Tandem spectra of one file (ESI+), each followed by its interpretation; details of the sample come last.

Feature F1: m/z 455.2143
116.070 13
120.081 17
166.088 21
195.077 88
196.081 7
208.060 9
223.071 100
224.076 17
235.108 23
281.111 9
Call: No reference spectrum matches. No confident formula. Small ions: 120.081 C8H10N+, 116.070 C5H10NO2+. Often a marker: 120.081 (phenylalanine immonium); isomers are possible. tR 148 s.

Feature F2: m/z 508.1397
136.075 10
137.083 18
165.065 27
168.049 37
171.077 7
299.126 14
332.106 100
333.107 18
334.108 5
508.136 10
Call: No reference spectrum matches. No confident formula. Mass differences fit C6H8O6 to 332.106. Small ions: 171.077 C7H11N2O3+. tR 145 s.

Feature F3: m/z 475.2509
86.096 15 C5H12N+
157.098 44 C7H13N2O2+
171.114 8 C8H15N2O2+
185.093 10 C8H13N2O3+
185.166 8 C10H21N2O+
202.118 100 C8H16N3O3+
203.122 16
230.114 46 C9H16N3O4+
231.118 7
246.145 18 C10H20N3O4+
Call: Ion formula probably C19H35N6O8+. Confidence 0.54. tR 152 s.

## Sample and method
Species: Acinonyx jubatus
Acquired on: maXis
Study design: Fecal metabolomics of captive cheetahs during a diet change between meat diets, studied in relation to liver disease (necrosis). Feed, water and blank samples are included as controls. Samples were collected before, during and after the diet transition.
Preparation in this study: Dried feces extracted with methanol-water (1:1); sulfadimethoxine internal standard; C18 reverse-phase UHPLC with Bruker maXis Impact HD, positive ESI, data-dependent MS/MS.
This injection: health: healthy; treatment: original diet (Special Beef); method: C18 positive ESI maXis; material: feces
Dataset: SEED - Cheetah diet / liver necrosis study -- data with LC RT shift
